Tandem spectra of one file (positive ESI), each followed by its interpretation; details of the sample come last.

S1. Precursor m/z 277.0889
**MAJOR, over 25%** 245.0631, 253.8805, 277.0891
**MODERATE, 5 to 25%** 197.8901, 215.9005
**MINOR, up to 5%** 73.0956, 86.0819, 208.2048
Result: Ion formula probably C9H18NaO8+. This ion alone may not settle the call. Retention time: 0.4 min.

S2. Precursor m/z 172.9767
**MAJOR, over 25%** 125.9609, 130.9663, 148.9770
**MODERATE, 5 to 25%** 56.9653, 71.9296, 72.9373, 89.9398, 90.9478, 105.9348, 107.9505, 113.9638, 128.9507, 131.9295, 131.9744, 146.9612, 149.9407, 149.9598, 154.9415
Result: Likely inorganic or metal-containing ion. (p = 0.80). Retention time: 0.4 min.

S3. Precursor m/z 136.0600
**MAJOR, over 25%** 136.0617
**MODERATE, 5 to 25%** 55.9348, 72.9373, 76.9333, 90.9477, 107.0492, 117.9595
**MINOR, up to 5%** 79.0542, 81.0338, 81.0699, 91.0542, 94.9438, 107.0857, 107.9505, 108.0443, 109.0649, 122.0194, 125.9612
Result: No formula scored well. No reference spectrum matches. Retention time: 0.4 min.

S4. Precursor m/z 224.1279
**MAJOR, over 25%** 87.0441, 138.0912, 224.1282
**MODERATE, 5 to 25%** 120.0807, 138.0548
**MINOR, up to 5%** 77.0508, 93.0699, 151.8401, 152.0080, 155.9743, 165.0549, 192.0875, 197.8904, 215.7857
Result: Ion formula probably C12H18NO3+. (p = 0.68). Retention time: 0.4 min.
Annotated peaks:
224.1282 C12H18NO3+ (precursor)
165.0549 C9H9O3+
138.0912 C8H12NO+
138.0548 C7H8NO2+
120.0807 C8H10N+
93.0699 C7H9+
87.0441 C4H7O2+

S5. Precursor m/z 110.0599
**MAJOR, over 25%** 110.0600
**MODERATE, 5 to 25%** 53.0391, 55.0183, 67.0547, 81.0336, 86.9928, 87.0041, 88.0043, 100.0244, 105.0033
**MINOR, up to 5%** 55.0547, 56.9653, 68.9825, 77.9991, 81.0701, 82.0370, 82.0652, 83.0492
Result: Ion formula probably C6H8NO+. This scan alone may not settle the call. Retention time: 0.4 min.

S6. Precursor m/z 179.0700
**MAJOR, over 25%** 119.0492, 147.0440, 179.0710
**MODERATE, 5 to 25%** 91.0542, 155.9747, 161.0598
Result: [M+H]+ of C10H10O3; probably Methyl 4-hydroxycinnamate, COC(=O)C=Cc1ccc(O)cc1 or a near isomer. (p = 0.73). Retention time: 0.4 min.
Annotated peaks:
179.0710 C10H11O3+ (precursor)
161.0598 C10H9O2+
147.0440 C9H7O2+
119.0492 C8H7O+
91.0542 C7H7+
Structure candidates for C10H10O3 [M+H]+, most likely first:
Methyl 4-hydroxycinnamate, COC(=O)C=Cc1ccc(O)cc1, p=32%
methyl (2E)-3-(3-hydroxyphenyl)acrylate, COC(=O)C=Cc1cccc(O)c1, p=4%
not listed, p=64%

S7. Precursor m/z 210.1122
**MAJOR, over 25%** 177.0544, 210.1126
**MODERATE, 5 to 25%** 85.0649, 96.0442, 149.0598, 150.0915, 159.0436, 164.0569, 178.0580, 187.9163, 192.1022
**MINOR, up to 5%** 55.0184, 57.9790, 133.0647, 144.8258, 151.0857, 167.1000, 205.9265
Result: Ion formula probably C11H16NO3+. Retention time: 0.4 min.

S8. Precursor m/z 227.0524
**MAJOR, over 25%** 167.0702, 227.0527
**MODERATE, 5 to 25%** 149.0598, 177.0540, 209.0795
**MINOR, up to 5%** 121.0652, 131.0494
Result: Ion formula probably C8H12NaO6+. This ion alone may not settle the call. Retention time: 0.4 min.

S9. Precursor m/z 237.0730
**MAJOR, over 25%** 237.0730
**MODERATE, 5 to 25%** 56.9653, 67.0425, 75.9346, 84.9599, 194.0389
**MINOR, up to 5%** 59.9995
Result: Ion formula probably C10H14NaO5+. This ion alone may not settle the call. Retention time: 0.4 min.

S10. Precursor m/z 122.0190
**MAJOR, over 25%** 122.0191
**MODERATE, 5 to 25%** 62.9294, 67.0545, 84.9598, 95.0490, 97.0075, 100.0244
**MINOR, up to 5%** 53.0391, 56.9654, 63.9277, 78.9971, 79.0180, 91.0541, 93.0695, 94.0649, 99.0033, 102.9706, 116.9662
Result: No formula scored well. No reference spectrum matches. Retention time: 0.4 min.

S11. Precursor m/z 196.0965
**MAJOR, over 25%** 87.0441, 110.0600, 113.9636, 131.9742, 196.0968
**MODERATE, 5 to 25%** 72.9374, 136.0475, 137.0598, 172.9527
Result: Ion formula probably C10H14NO3+. Retention time: 0.4 min.

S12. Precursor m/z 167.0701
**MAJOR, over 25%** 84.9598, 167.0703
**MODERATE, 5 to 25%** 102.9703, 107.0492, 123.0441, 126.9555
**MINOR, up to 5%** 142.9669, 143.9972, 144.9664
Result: Composition C9H11O3+; not identified further. May be an in-source fragment. Retention time: 0.4 min.

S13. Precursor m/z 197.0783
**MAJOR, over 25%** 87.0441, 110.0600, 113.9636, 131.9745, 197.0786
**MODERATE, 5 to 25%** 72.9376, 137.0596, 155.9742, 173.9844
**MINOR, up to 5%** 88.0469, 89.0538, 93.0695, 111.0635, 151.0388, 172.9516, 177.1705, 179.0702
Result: Composition C8H14NaO4+; not identified further. This ion alone may not settle the call. Retention time: 0.4 min.

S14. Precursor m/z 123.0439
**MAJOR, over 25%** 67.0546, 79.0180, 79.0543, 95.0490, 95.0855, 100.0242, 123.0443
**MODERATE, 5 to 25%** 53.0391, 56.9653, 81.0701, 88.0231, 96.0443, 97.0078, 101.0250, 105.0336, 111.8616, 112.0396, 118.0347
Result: Ion C7H7O2+, likely [M+H]+ of C7H6O2; structure open. (p = 0.75). Retention time: 0.5 min.
Annotated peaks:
123.0443 C7H7O2+ (precursor)
105.0336 C7H5O+
95.0490 C6H7O+
79.0543 C6H7+
79.0180 C5H3O+
67.0546 C5H7+
53.0391 C4H5+

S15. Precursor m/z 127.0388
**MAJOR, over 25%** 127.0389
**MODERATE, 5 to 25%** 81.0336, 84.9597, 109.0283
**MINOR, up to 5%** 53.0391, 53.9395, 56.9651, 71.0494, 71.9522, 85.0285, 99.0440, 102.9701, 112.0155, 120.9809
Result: Composition C6H7O3+; not identified further. Retention time: 0.5 min.

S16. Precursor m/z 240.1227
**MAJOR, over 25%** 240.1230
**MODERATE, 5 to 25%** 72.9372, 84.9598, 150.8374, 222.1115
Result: Composition C12H18NO4+; not identified further. This scan alone may not settle the call. Retention time: 0.5 min.

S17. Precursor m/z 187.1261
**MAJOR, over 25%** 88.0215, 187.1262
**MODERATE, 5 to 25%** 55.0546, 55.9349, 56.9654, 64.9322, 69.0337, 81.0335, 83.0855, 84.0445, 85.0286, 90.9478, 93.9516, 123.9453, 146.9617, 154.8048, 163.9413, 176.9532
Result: Ion C9H19N2S+, likely [M+H]+ of C9H18N2S; structure open. This scan alone may not settle the call. (p = 0.78). Retention time: 0.5 min.
Annotated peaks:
187.1262 C9H19N2S+ (precursor)
88.0215 C3H6NS+
83.0855 C6H11+
55.0546 C4H7+

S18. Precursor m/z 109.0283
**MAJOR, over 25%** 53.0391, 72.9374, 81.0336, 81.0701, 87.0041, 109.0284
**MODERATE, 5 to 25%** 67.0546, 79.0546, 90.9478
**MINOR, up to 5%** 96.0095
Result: Composition C6H5O2+; not identified further. Retention time: 0.5 min.

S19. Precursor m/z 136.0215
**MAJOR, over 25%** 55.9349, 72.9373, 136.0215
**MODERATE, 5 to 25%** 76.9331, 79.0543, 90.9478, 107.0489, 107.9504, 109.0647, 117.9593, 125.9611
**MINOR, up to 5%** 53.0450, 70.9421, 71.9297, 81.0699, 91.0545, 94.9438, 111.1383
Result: Likely inorganic or metal-containing ion. (p = 0.80). Retention time: 0.5 min.

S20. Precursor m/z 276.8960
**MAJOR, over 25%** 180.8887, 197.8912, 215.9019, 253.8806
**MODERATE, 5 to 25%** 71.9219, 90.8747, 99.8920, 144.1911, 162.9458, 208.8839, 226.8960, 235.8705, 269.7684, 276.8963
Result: Likely inorganic or metal-containing ion. (p = 0.80). Retention time: 0.6 min.

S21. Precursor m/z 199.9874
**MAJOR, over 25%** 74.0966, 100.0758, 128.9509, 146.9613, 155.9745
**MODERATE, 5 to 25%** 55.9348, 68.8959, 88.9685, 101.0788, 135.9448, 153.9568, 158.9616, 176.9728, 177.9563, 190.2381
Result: Likely inorganic or metal-containing ion. (p = 0.80). Retention time: 0.6 min.

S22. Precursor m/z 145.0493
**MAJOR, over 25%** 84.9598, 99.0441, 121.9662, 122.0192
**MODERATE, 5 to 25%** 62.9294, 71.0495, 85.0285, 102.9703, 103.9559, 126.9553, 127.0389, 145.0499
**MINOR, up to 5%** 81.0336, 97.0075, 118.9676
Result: Composition C6H9O4+; not identified further. Much of the strong signal is not assigned to this ion. Retention time: 0.6 min.

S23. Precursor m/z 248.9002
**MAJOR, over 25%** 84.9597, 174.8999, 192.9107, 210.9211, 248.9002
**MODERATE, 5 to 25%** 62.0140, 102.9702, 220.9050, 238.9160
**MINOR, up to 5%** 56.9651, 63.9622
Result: Likely inorganic or metal-containing ion. (p = 0.80). Retention time: 0.6 min.

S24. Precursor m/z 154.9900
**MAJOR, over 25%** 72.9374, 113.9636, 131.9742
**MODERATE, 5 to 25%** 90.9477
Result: Likely inorganic or metal-containing ion. (p = 0.80). Retention time: 0.6 min.

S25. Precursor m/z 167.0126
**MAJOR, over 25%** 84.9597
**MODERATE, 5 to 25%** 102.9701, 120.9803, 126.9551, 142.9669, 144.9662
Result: Likely inorganic or metal-containing ion. (p = 0.80). Retention time: 0.6 min.

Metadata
MS platform: Q Exactive
Preparation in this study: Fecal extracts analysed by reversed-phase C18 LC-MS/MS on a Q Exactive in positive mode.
This injection: run type: medium control
Title: ONR Primary - Rat - fecal
Tags: ONR, Stool, metabolomics, sleep, GNPS
MassIVE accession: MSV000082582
